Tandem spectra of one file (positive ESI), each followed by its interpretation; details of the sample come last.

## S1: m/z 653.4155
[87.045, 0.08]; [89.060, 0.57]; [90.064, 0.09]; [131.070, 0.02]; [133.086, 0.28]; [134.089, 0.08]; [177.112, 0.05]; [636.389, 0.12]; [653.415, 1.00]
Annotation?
Likely HO-PEG14-OH, OCCOCCOCCOCCOCCOCCOCCOCCOCCOCCOCCOCCOCCOCCO (C28H58O15, [M+NH4]+). Class: Organooxygen compounds. What was isolated is the M+1 isotope of that ion. Estimated probability 0.80. Elutes at 3.2 min.

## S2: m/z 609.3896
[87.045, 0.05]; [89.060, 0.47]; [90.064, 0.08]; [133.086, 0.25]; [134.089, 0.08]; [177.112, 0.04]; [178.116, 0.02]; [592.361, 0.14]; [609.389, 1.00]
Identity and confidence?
[M+NH4]+ of C26H54O14: HO-PEG13-OH, OCCOCCOCCOCCOCCOCCOCCOCCOCCOCCOCCOCCOCCO. Class: Organooxygen compounds. What was isolated is the M+1 isotope of that ion. Estimated probability 0.91. Elutes at 3.2 min.

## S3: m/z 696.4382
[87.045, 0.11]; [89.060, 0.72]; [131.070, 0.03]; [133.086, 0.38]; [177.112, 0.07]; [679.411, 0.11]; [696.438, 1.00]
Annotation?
Likely HO-PEG15-OH, OCCOCCOCCOCCOCCOCCOCCOCCOCCOCCOCCOCCOCCOCCOCCO (C30H62O16, [M+NH4]+). Class: Organooxygen compounds. Estimated probability 0.89. Elutes at 3.2 min.
Assigned peaks: 696.438 C30H66NO16+ (precursor); 679.411 C30H63O16+; 177.112 C8H17O4+ from *CCOCCOCCOCCO; 133.086 C6H13O3+ from *CCOCCOCCO; 89.060 C4H9O2+ from *CCOCCO; 87.045 C4H7O2+
Structure candidates for C30H62O16 [M+NH4]+, most likely first: HO-PEG15-OH, OCCOCCOCCOCCOCCOCCOCCOCCOCCOCCOCCOCCOCCOCCOCCO (89%); not listed (11%)

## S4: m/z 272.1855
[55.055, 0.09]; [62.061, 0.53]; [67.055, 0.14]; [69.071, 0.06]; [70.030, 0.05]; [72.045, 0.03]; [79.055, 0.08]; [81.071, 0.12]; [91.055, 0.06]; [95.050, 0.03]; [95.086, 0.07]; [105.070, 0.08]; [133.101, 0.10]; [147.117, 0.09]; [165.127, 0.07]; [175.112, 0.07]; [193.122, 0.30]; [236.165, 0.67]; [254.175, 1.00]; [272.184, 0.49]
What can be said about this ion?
Tentatively the lipid NAE 12:2;O2 (C14H25NO4, [M+H]+). Estimated probability 0.50. Elutes at 3.2 min.
Assigned peaks: 272.184 C14H26NO4+ (precursor); 254.175 C14H24NO3+; 236.165 C14H22NO2+; 193.122 C12H17O2+; 175.112 C12H15O+; 165.127 C11H17O+; 147.117 C11H15+; 133.101 C10H13+; 105.070 C8H9+; 95.086 C7H11+; 91.055 C7H7+; 81.071 C6H9+; 79.055 C6H7+; 70.030 C3H4NO+; 69.071 C5H9+; 67.055 C5H7+; 62.061 C2H8NO+; 55.055 C4H7+

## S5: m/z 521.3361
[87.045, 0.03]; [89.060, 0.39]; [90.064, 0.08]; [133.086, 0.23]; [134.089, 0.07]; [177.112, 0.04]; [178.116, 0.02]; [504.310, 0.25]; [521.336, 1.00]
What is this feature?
Likely undecaethylene glycol, OCCOCCOCCOCCOCCOCCOCCOCCOCCOCCOCCO (C22H46O12, [M+NH4]+). Class: Organooxygen compounds. What was isolated is the M+1 isotope of that ion. Estimated probability 0.90. Elutes at 3.2 min.

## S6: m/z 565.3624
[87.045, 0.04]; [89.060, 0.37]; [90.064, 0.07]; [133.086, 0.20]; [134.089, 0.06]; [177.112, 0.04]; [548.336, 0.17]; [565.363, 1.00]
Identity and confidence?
[M+NH4]+ of C24H50O13: dodecaethylene glycol, OCCOCCOCCOCCOCCOCCOCCOCCOCCOCCOCCOCCO. Class: Organooxygen compounds. What was isolated is the M+1 isotope of that ion. Estimated probability 0.90. Elutes at 3.2 min.

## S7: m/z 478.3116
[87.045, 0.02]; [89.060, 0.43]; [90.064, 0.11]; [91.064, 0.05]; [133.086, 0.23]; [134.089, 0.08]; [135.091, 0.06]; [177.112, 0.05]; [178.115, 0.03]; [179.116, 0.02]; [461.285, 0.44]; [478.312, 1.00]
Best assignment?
Candidate ion formulas, none certain: C22H44N3O8+, score 0.60. Under C22H44N3O8+: peaks explained: 461.285 C22H41N2O8+, 177.112 C8H17O4+, 133.086 C6H13O3+, 89.060 C4H9O2+, 87.045 C4H7O2+. Neutral losses: NH3 to 461.285. Elutes at 3.3 min.

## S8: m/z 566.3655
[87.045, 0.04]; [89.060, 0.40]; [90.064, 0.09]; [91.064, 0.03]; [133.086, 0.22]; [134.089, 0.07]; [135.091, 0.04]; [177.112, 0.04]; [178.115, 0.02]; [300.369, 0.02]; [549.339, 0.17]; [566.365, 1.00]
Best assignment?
[M+NH4]+ of C24H50O13; best candidate, uncertain: dodecaethylene glycol, OCCOCCOCCOCCOCCOCCOCCOCCOCCOCCOCCOCCO. What was isolated is the M+2 isotope of that ion. Estimated probability 0.62. Elutes at 3.3 min.

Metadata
Organism: Homo sapiens
Acquired on: Thermo Q Exactive HF hybrid Orbitrap
Study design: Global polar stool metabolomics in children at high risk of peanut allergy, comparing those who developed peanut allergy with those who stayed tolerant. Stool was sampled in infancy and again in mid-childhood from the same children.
Clinical group: not peanut allergic (tolerant)
Material: feces
Time: infancy
This injection: allergic infant: Tolerant infant; chromatography: HILIC; SeQuant ZIC-pHILIC (150 x 2.1 mm,5um)
Study: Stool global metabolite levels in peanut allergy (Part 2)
